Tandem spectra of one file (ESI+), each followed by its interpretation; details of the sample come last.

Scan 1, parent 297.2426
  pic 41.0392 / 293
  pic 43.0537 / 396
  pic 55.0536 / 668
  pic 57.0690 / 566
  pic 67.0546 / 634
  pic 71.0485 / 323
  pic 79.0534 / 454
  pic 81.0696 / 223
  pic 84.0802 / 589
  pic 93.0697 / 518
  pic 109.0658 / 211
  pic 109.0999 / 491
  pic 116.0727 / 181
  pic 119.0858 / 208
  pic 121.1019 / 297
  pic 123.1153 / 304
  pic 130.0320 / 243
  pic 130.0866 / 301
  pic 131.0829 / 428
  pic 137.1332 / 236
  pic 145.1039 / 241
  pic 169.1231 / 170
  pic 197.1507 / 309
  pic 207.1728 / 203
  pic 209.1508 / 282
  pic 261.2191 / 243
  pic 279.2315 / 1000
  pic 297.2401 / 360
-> Losses from the precursor: H2O to 279.2315. Small ions: 93.0697 C7H9+, 81.0696 C6H9+, 67.0546 C5H7+, 43.0537 C3H7+.

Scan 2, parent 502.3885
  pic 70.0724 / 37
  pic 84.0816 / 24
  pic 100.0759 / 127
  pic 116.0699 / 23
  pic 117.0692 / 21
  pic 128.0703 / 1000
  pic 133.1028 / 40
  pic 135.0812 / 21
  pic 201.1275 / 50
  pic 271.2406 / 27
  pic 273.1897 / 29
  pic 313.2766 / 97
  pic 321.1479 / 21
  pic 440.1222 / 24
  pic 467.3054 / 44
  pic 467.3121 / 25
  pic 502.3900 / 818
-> Formula candidates: C31H52NO4+, score 0.59. Under C31H52NO4+: peaks explained: 201.1275 C14H17O+, 128.0703 C6H10NO2+, 100.0759 C5H10NO+.

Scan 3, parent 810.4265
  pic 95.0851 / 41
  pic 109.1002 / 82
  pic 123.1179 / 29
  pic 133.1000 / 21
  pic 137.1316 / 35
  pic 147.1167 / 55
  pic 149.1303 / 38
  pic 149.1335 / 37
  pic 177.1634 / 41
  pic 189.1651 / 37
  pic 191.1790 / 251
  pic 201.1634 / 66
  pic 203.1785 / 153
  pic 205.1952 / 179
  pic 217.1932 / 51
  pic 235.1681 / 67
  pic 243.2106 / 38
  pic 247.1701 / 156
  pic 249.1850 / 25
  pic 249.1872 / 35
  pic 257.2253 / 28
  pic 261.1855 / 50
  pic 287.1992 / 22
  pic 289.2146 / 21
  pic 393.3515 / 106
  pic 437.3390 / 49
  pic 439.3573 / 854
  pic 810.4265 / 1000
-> Tentative composition C41H64NO15+.
Fragment ions: 95.0851 C7H11+; 109.1002 C8H13+; 137.1316 C10H17+; 147.1167 C11H15+; 177.1634 C13H21+; 191.1790 C14H23+; 201.1634 C15H21+; 203.1785 C15H23+; 205.1952 C15H25+; 243.2106 C18H27+; 247.1701 C16H23O2+; 261.1855 C17H25O2+; 393.3515 C29H45+; 439.3573 C30H47O2+; 810.4265 C41H64NO15+ precursor
Candidates for C41H60O15 [M+NH4]+, with the chance of each: Betavulgaroside II, CC1(C)CCC2(C(=O)O)CCC3(C)C(=CCC4C5(C)CCC(OC6OC(C(=O)O)C7OC(O)(C(=O)O)C(OCC(=O)O)OC7C6O)C(C)(C)C5CCC43C)C2C1, p=0.19; CC1(C)CCC2(C(=O)OC3OC(C(=O)O)C(O)C(O)C3O)CCC3(C)C(=CCC4C5(C)CCC(OC6OC(C(=O)O)C(=O)OC6O)C(C)(C)C5CCC43C)C2C1 (in silico), p=0.03; not listed, p=0.78

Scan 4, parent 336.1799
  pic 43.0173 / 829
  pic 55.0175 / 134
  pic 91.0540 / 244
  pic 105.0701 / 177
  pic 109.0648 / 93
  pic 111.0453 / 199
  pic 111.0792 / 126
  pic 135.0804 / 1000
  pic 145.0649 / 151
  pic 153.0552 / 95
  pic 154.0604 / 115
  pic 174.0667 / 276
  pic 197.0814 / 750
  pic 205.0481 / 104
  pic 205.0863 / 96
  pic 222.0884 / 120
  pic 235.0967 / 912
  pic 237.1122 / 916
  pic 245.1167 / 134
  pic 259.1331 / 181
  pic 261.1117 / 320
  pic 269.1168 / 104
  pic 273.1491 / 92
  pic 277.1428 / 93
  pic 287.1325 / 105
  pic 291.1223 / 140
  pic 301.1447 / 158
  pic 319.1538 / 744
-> C18H26NO5+; most likely C18H22O5 as [M+NH4]+. No structure assigned.
Fragment ions: 43.0173 C2H3O+; 55.0175 C3H3O+; 91.0540 C7H7+; 105.0701 C8H9+; 109.0648 C7H9O+; 135.0804 C9H11O+; 145.0649 C10H9O+; 153.0552 C8H9O3+; 174.0667 C11H10O2+•; 197.0814 C10H13O4+; 205.0863 C12H13O3+; 222.0884 C12H14O4+•; 235.0967 C13H15O4+; 237.1122 C13H17O4+ (C5H9NO lost); 245.1167 C15H17O3+ (C3H9NO2 lost); 259.1331 C16H19O3+ (C2H7NO2 lost); 261.1117 C15H17O4+ (C3H9NO lost); 269.1168 C17H17O3+ (CH9NO2 lost); 273.1491 C17H21O3+ (CH5NO2 lost); 277.1428 C16H21O4+ (C2H5NO lost); 291.1223 C16H19O5+ (C2H7N lost); 319.1538 C18H23O5+ (NH3 lost)
Candidates for C18H22O5 [M+NH4]+, with the chance of each: COc1c(O)c(C)c2c(c1OC)OC(C)(CC=CC(C)=O)C=C2 (in silico), p=0.11; not listed, p=0.89

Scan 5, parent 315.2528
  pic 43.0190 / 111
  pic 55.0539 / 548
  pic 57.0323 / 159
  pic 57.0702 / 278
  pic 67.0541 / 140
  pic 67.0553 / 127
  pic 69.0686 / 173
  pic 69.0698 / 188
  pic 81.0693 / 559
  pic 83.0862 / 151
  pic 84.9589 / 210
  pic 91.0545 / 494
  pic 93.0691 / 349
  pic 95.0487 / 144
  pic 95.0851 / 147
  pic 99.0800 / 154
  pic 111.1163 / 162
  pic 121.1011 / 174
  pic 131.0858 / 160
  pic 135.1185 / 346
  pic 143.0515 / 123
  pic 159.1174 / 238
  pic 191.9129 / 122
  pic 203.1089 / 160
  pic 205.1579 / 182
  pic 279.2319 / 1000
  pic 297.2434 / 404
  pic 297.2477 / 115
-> C18H35O4+; most likely C18H34O4 as [M+H]+. No structure assigned.
Fragment ions: 55.0539 C4H7+; 57.0702 C4H9+; 67.0541 C5H7+; 69.0698 C5H9+; 81.0693 C6H9+; 83.0862 C6H11+; 91.0545 C7H7+; 93.0691 C7H9+; 95.0487 C6H7O+; 95.0851 C7H11+; 99.0800 C6H11O+; 111.1163 C8H15+; 121.1011 C9H13+; 131.0858 C10H11+; 159.1174 C12H15+; 279.2319 C18H31O2+ (2 H2O lost); 297.2434 C18H33O3+ (H2O lost)

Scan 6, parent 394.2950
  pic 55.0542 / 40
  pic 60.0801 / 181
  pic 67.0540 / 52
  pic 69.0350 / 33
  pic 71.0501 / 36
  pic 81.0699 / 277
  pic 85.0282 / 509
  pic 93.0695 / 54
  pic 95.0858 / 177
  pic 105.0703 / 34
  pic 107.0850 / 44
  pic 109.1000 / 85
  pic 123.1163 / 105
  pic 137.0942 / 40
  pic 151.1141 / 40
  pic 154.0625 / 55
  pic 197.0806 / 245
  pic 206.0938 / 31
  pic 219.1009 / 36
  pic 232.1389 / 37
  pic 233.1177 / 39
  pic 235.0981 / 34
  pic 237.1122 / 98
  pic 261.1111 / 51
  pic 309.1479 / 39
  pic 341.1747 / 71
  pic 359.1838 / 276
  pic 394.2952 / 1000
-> Tentative composition C23H40NO4+.
Fragment ions: 55.0542 C4H7+; 60.0801 C3H10N+; 67.0540 C5H7+; 81.0699 C6H9+; 85.0282 C4H5O2+; 93.0695 C7H9+; 95.0858 C7H11+; 105.0703 C8H9+; 107.0850 C8H11+; 123.1163 C9H15+; 154.0625 C8H10O3+•; 197.0806 C10H13O4+; 237.1122 C13H17O4+; 394.2952 C23H40NO4+ precursor

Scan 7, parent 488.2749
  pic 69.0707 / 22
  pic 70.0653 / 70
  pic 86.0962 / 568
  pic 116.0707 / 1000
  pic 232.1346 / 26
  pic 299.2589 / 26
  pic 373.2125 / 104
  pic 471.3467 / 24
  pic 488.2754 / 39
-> C26H38N3O6+; most likely C26H37N3O6 as [M+H]+. No structure assigned. Likely class: Carboxylic acids and derivatives.
Fragment ions: 70.0653 C4H8N+; 86.0962 C5H12N+; 116.0707 C5H10NO2+; 373.2125 C21H29N2O4+; 488.2754 C26H38N3O6+ precursor
Candidates for C26H37N3O6 [M+H]+, with the chance of each: CCC(C)C(NC(=O)C(=O)Cc1ccccc1)C(=O)NC(C(=O)N1CCCC1C(=O)O)C(C)CC (in silico), p=0.09; CCC(C)C(NC(=O)C(CC(C)C)NC(=O)C(=O)Cc1ccccc1)C(=O)N1CCCC1C(=O)O (in silico), p=0.03; not listed, p=0.88

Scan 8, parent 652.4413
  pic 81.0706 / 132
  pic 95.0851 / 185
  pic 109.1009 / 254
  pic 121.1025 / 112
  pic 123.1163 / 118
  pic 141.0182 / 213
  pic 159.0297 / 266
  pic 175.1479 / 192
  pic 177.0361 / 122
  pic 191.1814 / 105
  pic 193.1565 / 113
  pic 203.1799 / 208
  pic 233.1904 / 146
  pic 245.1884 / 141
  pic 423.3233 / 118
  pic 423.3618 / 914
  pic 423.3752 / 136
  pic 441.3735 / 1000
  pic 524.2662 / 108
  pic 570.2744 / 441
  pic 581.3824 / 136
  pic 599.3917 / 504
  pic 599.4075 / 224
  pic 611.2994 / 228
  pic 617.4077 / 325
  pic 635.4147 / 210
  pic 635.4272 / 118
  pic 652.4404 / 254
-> Tentative composition C36H62NO9+.
Fragment ions: 81.0706 C6H9+; 95.0851 C7H11+; 109.1009 C8H13+; 123.1163 C9H15+; 141.0182 C6H5O4+; 159.0297 C6H7O5+; 175.1479 C13H19+; 203.1799 C15H23+; 233.1904 C16H25O+; 423.3618 C30H47O+; 441.3735 C30H49O2+; 581.3824 C36H53O6+ (H9NO3 lost); 635.4147 C36H59O9+ (NH3 lost); 652.4404 C36H62NO9+ precursor
